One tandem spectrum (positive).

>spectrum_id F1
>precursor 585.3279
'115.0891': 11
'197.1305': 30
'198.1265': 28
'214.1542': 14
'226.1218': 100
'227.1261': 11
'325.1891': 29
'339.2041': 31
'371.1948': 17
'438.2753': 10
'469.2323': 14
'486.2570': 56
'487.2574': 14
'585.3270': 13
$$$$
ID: [M+H]+ of C26H44N6O9; a weak lead is CC(C)CC(NC(=O)C(CCC(N)=O)NC(=O)C1CCCN1C(=O)C(N)C(C)C)C(=O)NC(CCC(=O)O)C(=O)O or something close to it. Class: Polypeptides. Eluted at 160 s.
Ranked candidates for C26H44N6O9 [M+H]+: CC(C)CC(NC(=O)C(CCC(N)=O)NC(=O)C1CCCN1C(=O)C(N)C(C)C)C(=O)NC(CCC(=O)O)C(=O)O 12% | not listed 88%

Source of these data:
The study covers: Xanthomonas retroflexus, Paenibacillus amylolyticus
MS platform: microTOF LC
Study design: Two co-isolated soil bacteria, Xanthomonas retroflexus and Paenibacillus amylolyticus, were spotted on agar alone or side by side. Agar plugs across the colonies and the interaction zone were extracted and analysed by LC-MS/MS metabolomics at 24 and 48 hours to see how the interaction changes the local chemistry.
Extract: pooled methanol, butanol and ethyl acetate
Medium: 50% tryptic soy agar
Time: 48 h
Study: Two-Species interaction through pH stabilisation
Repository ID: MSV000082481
